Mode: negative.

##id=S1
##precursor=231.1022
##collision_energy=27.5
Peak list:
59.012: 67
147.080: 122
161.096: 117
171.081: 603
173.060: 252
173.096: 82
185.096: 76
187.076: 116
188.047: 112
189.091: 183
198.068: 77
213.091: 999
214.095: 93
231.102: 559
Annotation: Losses from the precursor: H2O to 213.091, C2H2O to 189.091, C2H4O2 to 171.081.

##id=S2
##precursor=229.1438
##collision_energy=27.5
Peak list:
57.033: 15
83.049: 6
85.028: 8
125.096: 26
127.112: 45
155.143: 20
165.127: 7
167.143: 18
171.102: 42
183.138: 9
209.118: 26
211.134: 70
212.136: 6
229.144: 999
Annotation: Losses from the precursor: H2O to 211.134, CH2O2 to 183.138, C2H2O3 to 155.143.

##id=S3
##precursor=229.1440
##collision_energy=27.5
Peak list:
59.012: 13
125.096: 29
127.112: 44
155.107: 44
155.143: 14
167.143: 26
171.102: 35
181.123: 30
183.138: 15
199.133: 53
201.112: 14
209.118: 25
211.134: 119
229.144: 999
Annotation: Losses from the precursor: H2O to 211.134, CH2O to 199.133, CH2O2 to 183.138, C2H2O3 to 155.143.

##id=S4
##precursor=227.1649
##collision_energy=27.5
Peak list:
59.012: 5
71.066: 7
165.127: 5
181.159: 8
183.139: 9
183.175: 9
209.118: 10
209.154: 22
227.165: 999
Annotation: Losses from the precursor: H2O to 209.154, CO2 to 183.175, CH2O2 to 181.159.

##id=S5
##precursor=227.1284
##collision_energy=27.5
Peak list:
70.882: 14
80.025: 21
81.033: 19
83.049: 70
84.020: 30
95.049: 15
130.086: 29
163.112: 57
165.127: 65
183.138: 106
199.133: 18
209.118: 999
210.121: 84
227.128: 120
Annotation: Losses from the precursor: H2O to 209.118, CO2 to 183.138.

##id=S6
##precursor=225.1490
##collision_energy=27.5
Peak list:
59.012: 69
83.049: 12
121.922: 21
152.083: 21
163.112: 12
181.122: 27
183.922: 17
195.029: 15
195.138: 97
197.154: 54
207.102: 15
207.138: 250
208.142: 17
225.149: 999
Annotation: Losses from the precursor: H2O to 207.138, CO to 197.154, CH2O to 195.138. Small ions: 152.083 C7H10N3O-.

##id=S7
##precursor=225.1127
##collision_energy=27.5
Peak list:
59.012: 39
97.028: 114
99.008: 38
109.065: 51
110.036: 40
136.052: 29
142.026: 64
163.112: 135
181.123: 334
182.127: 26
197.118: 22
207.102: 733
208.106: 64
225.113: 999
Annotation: Losses from the precursor: H2O to 207.102, CO2 to 181.123. Small ions: 110.036 C4H4N3O-.

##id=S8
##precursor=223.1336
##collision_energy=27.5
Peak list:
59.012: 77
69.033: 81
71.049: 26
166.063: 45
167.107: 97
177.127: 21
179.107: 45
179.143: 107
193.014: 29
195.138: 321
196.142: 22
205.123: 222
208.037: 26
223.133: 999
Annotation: Losses from the precursor: H2O to 205.123, CO to 195.138, CO2 to 179.143.

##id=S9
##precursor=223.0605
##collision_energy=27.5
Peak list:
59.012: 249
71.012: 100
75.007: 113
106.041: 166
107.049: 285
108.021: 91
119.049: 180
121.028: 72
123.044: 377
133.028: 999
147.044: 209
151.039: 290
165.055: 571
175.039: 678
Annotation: Small ions: 108.021 C4H2N3O-, 106.041 C5H4N3-.

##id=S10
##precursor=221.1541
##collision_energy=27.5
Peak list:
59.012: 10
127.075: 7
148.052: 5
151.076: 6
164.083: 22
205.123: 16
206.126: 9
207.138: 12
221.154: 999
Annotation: Tentative composition C14H21O2-. The call may need more than this one scan.

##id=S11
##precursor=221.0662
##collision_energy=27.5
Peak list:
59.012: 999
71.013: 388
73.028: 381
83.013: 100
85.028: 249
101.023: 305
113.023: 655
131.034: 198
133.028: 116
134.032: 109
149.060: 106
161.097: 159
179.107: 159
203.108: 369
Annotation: Losses from the precursor: C6H10O5 to 59.012.

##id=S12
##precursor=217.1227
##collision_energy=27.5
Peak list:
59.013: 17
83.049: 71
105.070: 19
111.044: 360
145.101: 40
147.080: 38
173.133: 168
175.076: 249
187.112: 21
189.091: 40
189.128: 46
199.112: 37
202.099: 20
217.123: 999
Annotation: Losses from the precursor: CO to 189.128, C2H4 to 189.091, C3H6 to 175.076, CO2 to 173.133.

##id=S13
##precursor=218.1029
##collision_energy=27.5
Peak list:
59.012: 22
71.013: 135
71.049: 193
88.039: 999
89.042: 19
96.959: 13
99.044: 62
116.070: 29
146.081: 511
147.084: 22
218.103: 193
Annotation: [M-H]- of C9H17NO5: pantothenic acid, CC(C)(CO)C(O)C(=O)NCCC(=O)O.

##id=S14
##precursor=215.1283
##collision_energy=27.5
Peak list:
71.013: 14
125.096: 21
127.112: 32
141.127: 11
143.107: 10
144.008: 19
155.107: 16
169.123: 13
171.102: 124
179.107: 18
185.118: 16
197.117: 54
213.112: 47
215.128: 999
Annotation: Losses from the precursor: H2O to 197.117, CH2O to 185.118, 2 H2O to 179.107, C2H4O2 to 155.107.

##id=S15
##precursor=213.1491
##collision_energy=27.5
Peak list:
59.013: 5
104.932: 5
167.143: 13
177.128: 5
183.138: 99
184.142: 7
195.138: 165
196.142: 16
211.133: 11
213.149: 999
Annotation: Losses from the precursor: H2O to 195.138, CH2O to 183.138.

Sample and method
Species named by the depositors: Taraxacum mongolicum
MS platform: Q Exactive
Data set: Reference metabolome of Taraxacum mongolicum, several tissues, redundant spectra removed
